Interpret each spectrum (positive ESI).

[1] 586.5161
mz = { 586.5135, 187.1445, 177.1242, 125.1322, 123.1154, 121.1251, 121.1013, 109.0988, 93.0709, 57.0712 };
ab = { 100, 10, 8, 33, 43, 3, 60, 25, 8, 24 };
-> Fragments with one fitting formula: 125.1322 C9H17+, 121.1013 C9H13+. Retention 11.8 min.

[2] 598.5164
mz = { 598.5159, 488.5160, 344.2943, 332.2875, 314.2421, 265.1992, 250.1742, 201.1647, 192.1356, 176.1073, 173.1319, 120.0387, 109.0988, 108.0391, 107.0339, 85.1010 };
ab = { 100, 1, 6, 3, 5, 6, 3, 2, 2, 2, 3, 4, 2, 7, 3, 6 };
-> Fragments with one fitting formula: 173.1319 C13H17+, 85.1010 C6H13+. Retention 11.8 min.

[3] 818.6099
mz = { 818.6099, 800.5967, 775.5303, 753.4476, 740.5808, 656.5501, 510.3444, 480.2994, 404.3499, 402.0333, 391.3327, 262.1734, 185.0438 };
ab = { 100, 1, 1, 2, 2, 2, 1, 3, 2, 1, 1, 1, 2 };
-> Tentative composition C48H85NO7P+. A better scan would help confirm this. Retention 11.8 min.

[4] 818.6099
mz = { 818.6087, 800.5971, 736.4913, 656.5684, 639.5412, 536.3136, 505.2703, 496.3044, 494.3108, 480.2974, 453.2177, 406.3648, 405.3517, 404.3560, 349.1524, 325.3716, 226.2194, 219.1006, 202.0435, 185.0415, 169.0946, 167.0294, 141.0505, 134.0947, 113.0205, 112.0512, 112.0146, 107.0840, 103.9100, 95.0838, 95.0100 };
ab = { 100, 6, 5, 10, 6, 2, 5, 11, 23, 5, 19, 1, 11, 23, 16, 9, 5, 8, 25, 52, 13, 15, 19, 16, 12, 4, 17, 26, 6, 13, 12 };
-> Composition C48H85NO7P+; not identified further. A better scan would help confirm this. Retention 11.8 min.

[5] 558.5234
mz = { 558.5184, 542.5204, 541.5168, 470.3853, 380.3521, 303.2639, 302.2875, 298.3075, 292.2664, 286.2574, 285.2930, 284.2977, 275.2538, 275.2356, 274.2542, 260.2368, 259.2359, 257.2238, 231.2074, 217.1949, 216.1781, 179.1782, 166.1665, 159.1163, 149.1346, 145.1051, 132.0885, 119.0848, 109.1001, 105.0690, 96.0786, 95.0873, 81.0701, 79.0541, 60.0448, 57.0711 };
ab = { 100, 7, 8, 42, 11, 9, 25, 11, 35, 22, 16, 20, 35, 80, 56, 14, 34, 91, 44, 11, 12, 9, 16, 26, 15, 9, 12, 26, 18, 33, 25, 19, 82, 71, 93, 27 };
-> Fragments with one fitting formula: 159.1163 C12H15+, 119.0848 C9H11+, 105.0690 C8H9+, 81.0701 C6H9+, 79.0541 C6H7+, 60.0448 C2H6NO+. Retention 11.8 min.

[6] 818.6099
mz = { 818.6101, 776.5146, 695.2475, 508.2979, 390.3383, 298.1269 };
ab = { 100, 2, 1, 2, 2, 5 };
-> Composition C48H85NO7P+; not identified further. A better scan would help confirm this. Retention 11.8 min.

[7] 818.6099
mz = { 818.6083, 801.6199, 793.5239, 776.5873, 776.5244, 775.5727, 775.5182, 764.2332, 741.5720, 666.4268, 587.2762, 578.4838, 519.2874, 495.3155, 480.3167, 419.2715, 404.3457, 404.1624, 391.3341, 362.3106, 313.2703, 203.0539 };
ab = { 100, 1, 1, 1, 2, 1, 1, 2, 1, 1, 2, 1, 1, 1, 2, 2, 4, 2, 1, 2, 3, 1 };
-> Composition C48H85NO7P+; not identified further. A better scan would help confirm this. Retention 11.8 min.

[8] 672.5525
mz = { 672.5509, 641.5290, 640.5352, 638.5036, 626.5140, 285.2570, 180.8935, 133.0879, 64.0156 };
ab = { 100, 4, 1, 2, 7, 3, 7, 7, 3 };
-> Reads as inorganic or metal-containing ion. Estimated probability 0.65. Retention 11.8 min.

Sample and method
Organism or sample type: Tunicata
Mass spectrometer: 6545 Q-TOF LC/MS
Preparation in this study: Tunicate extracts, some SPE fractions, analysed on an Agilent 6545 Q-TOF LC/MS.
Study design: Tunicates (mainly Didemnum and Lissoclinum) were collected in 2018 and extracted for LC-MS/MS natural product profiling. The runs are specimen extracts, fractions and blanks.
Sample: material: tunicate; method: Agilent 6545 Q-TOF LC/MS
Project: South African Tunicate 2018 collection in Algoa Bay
